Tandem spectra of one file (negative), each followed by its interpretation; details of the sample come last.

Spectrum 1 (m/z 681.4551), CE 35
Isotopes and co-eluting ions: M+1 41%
89.126 ... 7
111.081 ... 10 <C7H11O->
125.096 ... 17 <C8H13O->
148.059 ... 7
172.935 ... 7
201.112 ... 7 <C10H17O4->
243.121 ... 7 <C12H19O5->
281.247 ... 16 <C18H33O2->
417.210 ... 11 <C20H33O9->
443.316 ... 8 <C28H43O4->
520.600 ... 7
550.121 ... 7
681.455 ... 100 <C38H65O10- precursor>
Annotation: Ion formula probably C38H65O10-. Retention time: 138 s.

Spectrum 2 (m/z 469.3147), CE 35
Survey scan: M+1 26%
69.034 ... 65 <C4H5O->
110.031 ... 6
112.985 ... 15
113.024 ... 100 <C5H5O3->
133.934 ... 7
281.247 ... 22 <C18H33O2- (loss of C8H12O5)>
315.061 ... 8
333.072 ... 34
423.121 ... 18
469.314 ... 28 <C26H45O7- precursor>
Annotation: Ion formula probably C26H45O7-. Retention time: 139 s.

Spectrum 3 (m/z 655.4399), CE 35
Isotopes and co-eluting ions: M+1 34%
111.081 ... 17 <C7H11O->
112.985 ... 4
125.096 ... 19 <C8H13O->
173.081 ... 12 <C8H13O4->
187.096 ... 15 <C9H15O4->
229.107 ... 6 <C11H17O5->
247.117 ... 5 <C11H19O6->
255.232 ... 30 <C16H31O2->
261.133 ... 5 <C12H21O6->
307.844 ... 4
337.282 ... 3
417.212 ... 6 <C20H33O9->
485.346 ... 6 <C27H49O7- (loss of C9H14O3)>
570.345 ... 5
655.440 ... 100 <C36H63O10- precursor>
Annotation: Ion formula probably C36H63O10-. Retention time: 139 s.

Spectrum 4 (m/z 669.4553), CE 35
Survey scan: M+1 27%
84.017 ... 4
125.096 ... 23 <C8H13O->
187.096 ... 25 <C9H15O4->
243.122 ... 6 <C12H19O5->
255.232 ... 21 <C16H31O2->
261.133 ... 10 <C12H21O6->
262.964 ... 5
431.226 ... 13 <C21H35O9->
499.361 ... 9 <C28H51O7- (loss of C9H14O3)>
653.785 ... 6
669.455 ... 100 <C37H65O10- precursor>
Annotation: Ion formula probably C37H65O10-. Retention time: 139 s.

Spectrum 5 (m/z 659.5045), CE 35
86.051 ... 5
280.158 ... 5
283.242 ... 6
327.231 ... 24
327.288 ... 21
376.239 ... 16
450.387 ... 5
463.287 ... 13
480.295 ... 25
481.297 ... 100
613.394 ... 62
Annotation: Ion formula probably C36H72N2O6P-. Some main peaks are unassigned, so the spectrum may be mixed. The spectrum may be mixed. Retention time: 139 s.

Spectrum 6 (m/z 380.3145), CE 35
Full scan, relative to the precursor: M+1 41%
116.071 ... 41 <C5H10NO2->
145.029 ... 23
150.872 ... 26
180.176 ... 28 <C12H22N->
380.315 ... 100 <C23H42NO3- precursor>
Annotation: C23H42NO3-; most likely C23H43NO3 as [M-H]-. No structure assigned. A better scan would help confirm this. Estimated probability 0.90. Retention time: 140 s.

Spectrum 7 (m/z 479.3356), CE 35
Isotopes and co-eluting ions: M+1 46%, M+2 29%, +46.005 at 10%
83.050 ... 8 <C5H7O->
87.008 ... 19 <C3H3O3->
97.065 ... 7 <C6H9O->
99.078 ... 10
111.044 ... 100 <C6H7O2->
125.060 ... 16 <C7H9O2->
246.025 ... 8
366.189 ... 8
391.323 ... 12 <C25H43O3- (loss of C3H4O3)>
426.263 ... 10
433.181 ... 9
435.346 ... 48 <C27H47O4- (loss of CO2)>
435.378 ... 12
479.336 ... 93 <C28H47O6- precursor>
Annotation: Ion formula probably C28H47O6-. A better scan would help confirm this. Estimated probability 0.83. Retention time: 140 s.

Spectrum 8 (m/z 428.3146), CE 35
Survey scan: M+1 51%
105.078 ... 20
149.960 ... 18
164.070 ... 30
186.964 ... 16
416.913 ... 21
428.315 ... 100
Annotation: Composition C27H42NO3-; not identified further. A better scan would help confirm this. Retention time: 140 s.

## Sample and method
Species: Homo sapiens
Instrument: Obitrap ID-X Tribrid
Decomposition stage: Fresh
Time: 2-10 days (fresh, pre-placement)
Material: tibial bone
Clinical group: deceased body donor
Method: HILIC, negative ESI, metabolomics
Project: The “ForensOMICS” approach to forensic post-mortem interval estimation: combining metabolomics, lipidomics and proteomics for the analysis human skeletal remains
